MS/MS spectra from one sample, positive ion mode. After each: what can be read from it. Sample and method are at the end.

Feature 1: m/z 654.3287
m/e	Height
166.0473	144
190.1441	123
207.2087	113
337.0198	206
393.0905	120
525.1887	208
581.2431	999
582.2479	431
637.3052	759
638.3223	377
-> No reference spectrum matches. Ranked ion formulas (unconfirmed): C40H45N3NaO4+ 0.09. tR 529 s.

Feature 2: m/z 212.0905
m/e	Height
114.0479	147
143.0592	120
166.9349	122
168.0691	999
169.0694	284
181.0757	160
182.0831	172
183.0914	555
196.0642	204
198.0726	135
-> Tentative composition C13H11N2O+. The selected precursor is its M+1 isotope peak. (p = 0.76). tR 88 s.

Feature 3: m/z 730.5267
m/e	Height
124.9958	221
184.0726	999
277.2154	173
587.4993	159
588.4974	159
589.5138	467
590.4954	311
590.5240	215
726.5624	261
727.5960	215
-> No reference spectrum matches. Ranked ion formulas (unconfirmed): C43H72NO8+ 0.18. tR 605 s.

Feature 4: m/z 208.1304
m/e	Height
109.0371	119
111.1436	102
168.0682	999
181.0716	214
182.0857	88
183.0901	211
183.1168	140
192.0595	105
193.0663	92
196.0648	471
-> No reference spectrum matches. No confident formula. tR 214 s.

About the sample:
Organism or sample type: Pseudomonas aeruginosa
MS platform: maXis
Strain: PACF09
Treatment: bicarbonate
Title: Bicarbonate and Pseudomonas 3D
Keywords: 3D Microbial culture
MassIVE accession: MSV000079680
